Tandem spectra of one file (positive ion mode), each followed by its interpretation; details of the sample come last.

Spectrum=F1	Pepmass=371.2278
371.2269 999 [C16H35O9+ precursor]
133.0861 988 [C6H13O3+ (*CCOCCOCCO)]
89.0596 920 [C4H9O2+ (*CCOCCO)]
177.1112 512
327.2005 86 [C14H31O8+]
283.1748 85 [C12H27O7+ (*OCCOCCOCCOCCOCCOCCO)]
221.1387 80 [C10H21O5+ (*CCOCCOCCOCCOCCO)]
90.0641 54
87.0454 45
134.0918 38
178.1197 34
313.1459 28
195.1238 25
309.1941 23
135.0996 21
175.0964 20
ID: [M+H]+ of C16H34O9, probably Octaethylene glycol, OCCOCCOCCOCCOCCOCCOCCOCCO. Likely class: Organooxygen compounds. Eluted at 162 s.
Possible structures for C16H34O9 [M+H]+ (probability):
  Octaethylene glycol, OCCOCCOCCOCCOCCOCCOCCOCCO 89%
  none of these 11%

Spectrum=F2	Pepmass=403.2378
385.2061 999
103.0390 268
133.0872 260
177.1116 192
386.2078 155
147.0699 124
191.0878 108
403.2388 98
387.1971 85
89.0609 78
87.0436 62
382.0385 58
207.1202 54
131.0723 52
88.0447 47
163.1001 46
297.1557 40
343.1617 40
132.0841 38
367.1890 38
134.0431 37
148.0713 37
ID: Probably not a sample metabolite as such: magnesium adduct ion, MgC14H36N4O6Na+. Eluted at 163 s.

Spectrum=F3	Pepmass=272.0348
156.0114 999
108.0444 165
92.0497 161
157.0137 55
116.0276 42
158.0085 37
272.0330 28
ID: [M+H]+ of C9H10N4O2S2, probably sulfamethizole, Cc1nnc(NS(=O)(=O)c2ccc(N)cc2)s1. What was isolated is the M+1 isotope of that ion. Eluted at 164 s.

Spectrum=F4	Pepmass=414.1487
414.1501 999 [C21H24N3O4S+ precursor]
103.0400 972 [C4H7O3+]
269.0730 768 [C12H15NO4S+•]
399.1884 538
270.0767 376
353.1794 272
323.1674 220
191.0859 193
237.1048 190 [C12H17N2OS+]
87.0464 183
147.0657 179 [C6H11O4+]
295.0941 172 [C16H13N3O3+•]
271.0751 158
235.1111 148
330.9942 138
208.0250 134
409.1062 124
168.0007 114
173.1011 114
131.0731 103 [C9H9N+•]
156.0123 100 [C6H6NO2S+]
235.1321 100
ID: Best ion formula, uncertain: C21H24N3O4S+. Eluted at 164 s.
Possible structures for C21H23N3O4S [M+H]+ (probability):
  O=C(O)COCCN1CCN(C2=Nc3ccccc3Sc3ccc(O)cc32)CC1 (in silico) 5%
  O=C(O)COCCN1CCN(C2=Nc3ccc(O)cc3Sc3ccccc32)CC1 (in silico) 5%
  O=C(O)COCCN1CCN(C2=Nc3cccc(O)c3Sc3ccccc32)CC1 (in silico) 4%
  none of these 86%

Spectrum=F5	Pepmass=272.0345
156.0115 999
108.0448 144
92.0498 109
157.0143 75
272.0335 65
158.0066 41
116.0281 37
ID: [M+H]+ of C9H10N4O2S2, probably sulfamethizole, Cc1nnc(NS(=O)(=O)c2ccc(N)cc2)s1. What was isolated is the M+1 isotope of that ion. Eluted at 165 s.

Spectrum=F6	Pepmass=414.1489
133.0863 999
89.0600 753
177.1127 418
414.1473 262 [C21H24N3O4S+ precursor]
269.0754 253 [C15H13N2OS+]
221.1402 121
295.0928 90
371.2240 77
265.1678 60
327.1985 58
134.0905 54
226.0326 52 [C13H8NOS+]
237.1046 50
309.1922 47
283.1760 45
270.0783 43
90.0643 40
178.1147 38
87.0442 29
239.1489 28
175.1006 27
131.0722 25
ID: C21H24N3O4S+; most likely C21H23N3O4S as [M+H]+. No structure assigned. A better scan would help confirm this. Eluted at 167 s.
Possible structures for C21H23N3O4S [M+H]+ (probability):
  O=C(O)COCCN1CCN(C2=Nc3ccc(O)cc3Sc3ccccc32)CC1 (in silico) 12%
  none of these 88%

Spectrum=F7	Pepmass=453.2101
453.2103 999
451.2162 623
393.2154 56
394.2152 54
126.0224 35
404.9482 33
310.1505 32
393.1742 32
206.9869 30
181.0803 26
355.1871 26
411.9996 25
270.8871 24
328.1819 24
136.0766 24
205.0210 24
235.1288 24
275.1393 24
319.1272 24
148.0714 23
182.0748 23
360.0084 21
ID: Best ion formula, uncertain: C24H31F2O6+. A better scan would help confirm this. Eluted at 167 s.

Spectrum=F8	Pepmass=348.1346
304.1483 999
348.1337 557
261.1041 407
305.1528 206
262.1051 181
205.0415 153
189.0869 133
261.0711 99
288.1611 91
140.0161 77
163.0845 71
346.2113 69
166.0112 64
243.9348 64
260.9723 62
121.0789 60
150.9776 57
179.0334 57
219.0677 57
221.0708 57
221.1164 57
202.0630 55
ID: C17H19FN3O4+; most likely C17H18FN3O4 as [M+H]+. No structure assigned. Eluted at 169 s.

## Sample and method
Source: Homo sapiens
Instrument: maXis impact HD
Preparation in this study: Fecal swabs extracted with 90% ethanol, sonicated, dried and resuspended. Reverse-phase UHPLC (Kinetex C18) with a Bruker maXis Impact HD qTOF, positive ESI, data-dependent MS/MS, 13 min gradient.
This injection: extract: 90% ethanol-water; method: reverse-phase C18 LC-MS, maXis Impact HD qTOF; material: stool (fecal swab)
Study: American Gut Phase 1 - Metabolomics
Tags: human, stool, fecal, metabolome
